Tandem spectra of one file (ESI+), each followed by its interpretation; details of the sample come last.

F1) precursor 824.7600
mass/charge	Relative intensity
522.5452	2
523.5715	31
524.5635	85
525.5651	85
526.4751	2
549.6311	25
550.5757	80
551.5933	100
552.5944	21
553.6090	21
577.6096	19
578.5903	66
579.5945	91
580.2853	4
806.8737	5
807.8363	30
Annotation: Best ion formula, uncertain: C51H100NO6+. What was isolated is the M+2 isotope of that ion. It comes off at 70.4 min.

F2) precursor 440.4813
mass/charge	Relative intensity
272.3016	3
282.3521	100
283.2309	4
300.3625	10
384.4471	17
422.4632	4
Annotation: The ion is C29H62NO+. A better scan would help confirm this. Some main peaks are unassigned, so the spectrum may be mixed. It comes off at 69.2 min.

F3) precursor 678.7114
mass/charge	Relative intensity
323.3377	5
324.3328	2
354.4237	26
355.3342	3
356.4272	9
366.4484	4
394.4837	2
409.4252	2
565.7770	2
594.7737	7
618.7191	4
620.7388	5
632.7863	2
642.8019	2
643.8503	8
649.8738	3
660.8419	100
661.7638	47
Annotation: Likely inorganic or metal-containing ion. It comes off at 68.9 min.

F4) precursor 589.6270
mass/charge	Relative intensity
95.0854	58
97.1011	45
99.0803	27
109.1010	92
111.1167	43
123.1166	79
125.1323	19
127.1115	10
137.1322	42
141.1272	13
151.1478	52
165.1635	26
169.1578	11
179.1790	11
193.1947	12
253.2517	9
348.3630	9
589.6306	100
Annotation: Best ion formula, uncertain: C41H81O+. It comes off at 69.0 min.
Peak formulas, by exact mass: 589.6306 = precursor; 253.2517 = C17H33O+; 193.1947 = C14H25+; 179.1790 = C13H23+; 169.1578 = C11H21O+; 165.1635 = C12H21+; 151.1478 = C11H19+; 141.1272 = C9H17O+; 137.1322 = C10H17+; 127.1115 = C8H15O+; 125.1323 = C9H17+; 123.1166 = C9H15+; 111.1167 = C8H15+; 109.1010 = C8H13+; 99.0803 = C6H11O+; 97.1011 = C7H13+; 95.0854 = C7H11+

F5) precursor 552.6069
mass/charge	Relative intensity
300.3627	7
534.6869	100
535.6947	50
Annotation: Best ion formula, uncertain: C37H78NO+. It comes off at 69.8 min.

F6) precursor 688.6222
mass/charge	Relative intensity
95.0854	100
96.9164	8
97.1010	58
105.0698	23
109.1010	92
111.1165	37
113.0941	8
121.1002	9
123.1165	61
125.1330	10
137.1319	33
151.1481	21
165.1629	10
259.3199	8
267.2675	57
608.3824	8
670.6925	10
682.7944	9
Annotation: Best ion formula, uncertain: C44H82NO4+. It comes off at 69.2 min.
Peak formulas, by exact mass: 267.2675 = C18H35O+; 165.1629 = C12H21+; 151.1481 = C11H19+; 137.1319 = C10H17+; 125.1330 = C9H17+; 123.1165 = C9H15+; 121.1002 = C9H13+; 111.1165 = C8H15+; 109.1010 = C8H13+; 105.0698 = C8H9+; 97.1010 = C7H13+; 95.0854 = C7H11+

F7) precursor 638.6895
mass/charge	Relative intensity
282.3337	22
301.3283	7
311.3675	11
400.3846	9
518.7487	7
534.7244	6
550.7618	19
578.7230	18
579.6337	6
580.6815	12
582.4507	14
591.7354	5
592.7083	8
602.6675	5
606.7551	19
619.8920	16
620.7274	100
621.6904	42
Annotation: Likely inorganic or metal-containing ion. It comes off at 70.3 min.

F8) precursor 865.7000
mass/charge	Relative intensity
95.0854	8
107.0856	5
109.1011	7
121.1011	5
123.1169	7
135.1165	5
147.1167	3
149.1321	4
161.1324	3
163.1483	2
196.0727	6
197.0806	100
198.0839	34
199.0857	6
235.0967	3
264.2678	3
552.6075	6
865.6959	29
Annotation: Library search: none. No confident formula. Fragments with one fitting formula: 123.1169 C9H15+, 121.1011 C9H13+, 109.1011 C8H13+, 95.0854 C7H11+. It comes off at 69.4 min.

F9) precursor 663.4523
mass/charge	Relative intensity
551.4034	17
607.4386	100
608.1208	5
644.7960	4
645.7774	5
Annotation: The ion is C42H64O4P+. A better scan would help confirm this. Some main peaks are unassigned, so the spectrum may be mixed. It comes off at 69.7 min.

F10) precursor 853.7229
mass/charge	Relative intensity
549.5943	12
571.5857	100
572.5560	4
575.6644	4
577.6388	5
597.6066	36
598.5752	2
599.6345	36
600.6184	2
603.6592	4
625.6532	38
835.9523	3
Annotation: The ion is C53H98NaO6+. A better scan would help confirm this. It comes off at 70.4 min.

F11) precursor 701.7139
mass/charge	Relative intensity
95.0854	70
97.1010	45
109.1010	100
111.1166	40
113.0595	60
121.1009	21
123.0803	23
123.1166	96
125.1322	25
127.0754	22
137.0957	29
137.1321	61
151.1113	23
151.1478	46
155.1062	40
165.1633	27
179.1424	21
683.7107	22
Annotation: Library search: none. Candidate ion formulas, none certain: C48H93O2+ (score 0.57, explains 96%). Assuming C48H93O2+: fragments: 179.1424 C12H19O+, 165.1633 C12H21+, 155.1062 C9H15O2+, 151.1478 C11H19+, 151.1113 C10H15O+, 137.1321 C10H17+, 137.0957 C9H13O+, 127.0754 C7H11O2+, 125.1322 C9H17+, 123.1166 C9H15+, 123.0803 C8H11O+, 121.1009 C9H13+, 113.0595 C6H9O2+, 111.1166 C8H15+, 109.1010 C8H13+, 97.1010 C7H13+, 95.0854 C7H11+. It comes off at 69.3 min.

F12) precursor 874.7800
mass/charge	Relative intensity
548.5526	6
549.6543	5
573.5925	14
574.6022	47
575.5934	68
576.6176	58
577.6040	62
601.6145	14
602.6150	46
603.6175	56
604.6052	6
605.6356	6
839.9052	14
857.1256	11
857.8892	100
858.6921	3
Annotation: Best ion formula, uncertain: C55H104NO6+. A better scan would help confirm this. It comes off at 69.8 min.

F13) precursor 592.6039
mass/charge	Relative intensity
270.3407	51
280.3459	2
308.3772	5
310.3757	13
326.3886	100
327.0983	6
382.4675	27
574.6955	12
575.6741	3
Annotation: Best ion formula, uncertain: C39H78NO2+. A better scan would help confirm this. It comes off at 69.8 min.

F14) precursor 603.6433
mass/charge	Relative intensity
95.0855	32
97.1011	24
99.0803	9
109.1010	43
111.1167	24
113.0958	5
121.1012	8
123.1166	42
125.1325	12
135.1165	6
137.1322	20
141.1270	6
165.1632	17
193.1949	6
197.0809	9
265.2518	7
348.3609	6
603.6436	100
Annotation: Best ion formula, uncertain: C42H83O+. It comes off at 69.4 min.
Peak formulas, by exact mass: 603.6436 = precursor; 265.2518 = C18H33O+; 193.1949 = C14H25+; 165.1632 = C12H21+; 141.1270 = C9H17O+; 137.1322 = C10H17+; 135.1165 = C10H15+; 125.1325 = C9H17+; 123.1166 = C9H15+; 121.1012 = C9H13+; 113.0958 = C7H13O+; 111.1167 = C8H15+; 109.1010 = C8H13+; 99.0803 = C6H11O+; 97.1011 = C7H13+; 95.0855 = C7H11+

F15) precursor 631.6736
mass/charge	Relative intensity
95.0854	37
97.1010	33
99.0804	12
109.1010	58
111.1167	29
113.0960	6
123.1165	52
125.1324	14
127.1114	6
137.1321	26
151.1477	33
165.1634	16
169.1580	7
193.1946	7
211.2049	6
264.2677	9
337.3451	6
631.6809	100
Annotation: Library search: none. Candidate ion formulas, none certain: C44H87O+ (score 0.66, explains 93%). If right, neutral C44H86O, [M+H]+. Assuming C44H87O+: main product ions: 337.3451 C23H45O+, 211.2049 C14H27O+, 193.1946 C14H25+, 169.1580 C11H21O+, 165.1634 C12H21+, 151.1477 C11H19+, 137.1321 C10H17+, 127.1114 C8H15O+, 125.1324 C9H17+, 123.1165 C9H15+, 113.0960 C7H13O+, 111.1167 C8H15+, 109.1010 C8H13+, 99.0804 C6H11O+, 97.1010 C7H13+, 95.0854 C7H11+. It comes off at 70.3 min.

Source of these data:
Source: Homo sapiens
MS platform: LTQ Orbitrap Velos
Treatment: mock infection
Time: 48 h
Extract: MPLEx chloroform/methanol, lipid phase
Method: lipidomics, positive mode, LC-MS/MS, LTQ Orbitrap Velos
Material: primary human airway epithelial cells
Project: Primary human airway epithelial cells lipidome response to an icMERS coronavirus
